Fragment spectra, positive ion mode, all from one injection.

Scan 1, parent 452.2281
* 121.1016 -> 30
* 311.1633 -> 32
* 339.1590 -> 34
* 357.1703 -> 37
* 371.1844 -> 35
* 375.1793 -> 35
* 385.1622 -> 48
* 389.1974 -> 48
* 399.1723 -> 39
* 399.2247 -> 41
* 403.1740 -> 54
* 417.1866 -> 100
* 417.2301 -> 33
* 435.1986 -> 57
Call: Composition C23H34NO8+; not identified further. tR 487 s.
Peaks: 399.2247 C20H33NO7+•; 389.1974 C22H29O6+; 357.1703 C21H25O5+; 339.1590 C21H23O4+; 121.1016 C9H13+

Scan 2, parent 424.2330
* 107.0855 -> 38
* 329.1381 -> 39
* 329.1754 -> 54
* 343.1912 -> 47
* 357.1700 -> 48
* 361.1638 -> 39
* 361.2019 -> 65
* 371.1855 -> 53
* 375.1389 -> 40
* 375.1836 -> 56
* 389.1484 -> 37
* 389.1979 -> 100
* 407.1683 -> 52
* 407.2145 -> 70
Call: Likely formula C22H30O7 ([M+NH4]+, ion C22H34NO7+). tR 489 s.
Peaks: 371.1855 C22H27O5+; 361.2019 C21H29O5+; 357.1700 C21H25O5+; 343.1912 C21H27O4+; 329.1754 C20H25O4+; 329.1381 C19H21O5+; 107.0855 C8H11+

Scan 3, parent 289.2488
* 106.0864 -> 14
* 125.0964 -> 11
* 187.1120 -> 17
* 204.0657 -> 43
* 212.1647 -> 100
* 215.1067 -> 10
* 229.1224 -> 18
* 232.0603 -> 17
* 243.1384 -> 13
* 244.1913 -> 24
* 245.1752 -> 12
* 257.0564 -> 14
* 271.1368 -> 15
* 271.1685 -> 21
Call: Ion formula probably C15H33N2O3+. This scan alone may not settle the call. tR 490 s.

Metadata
Source given for the study: Ocean Environmental Samples
Acquired on: Q Exactive
Study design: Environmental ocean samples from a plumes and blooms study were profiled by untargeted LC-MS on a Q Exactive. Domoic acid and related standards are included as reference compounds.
Method: Q Exactive LC-MS
Project: 220420 PlumesBlooms EnvMetabOrbi
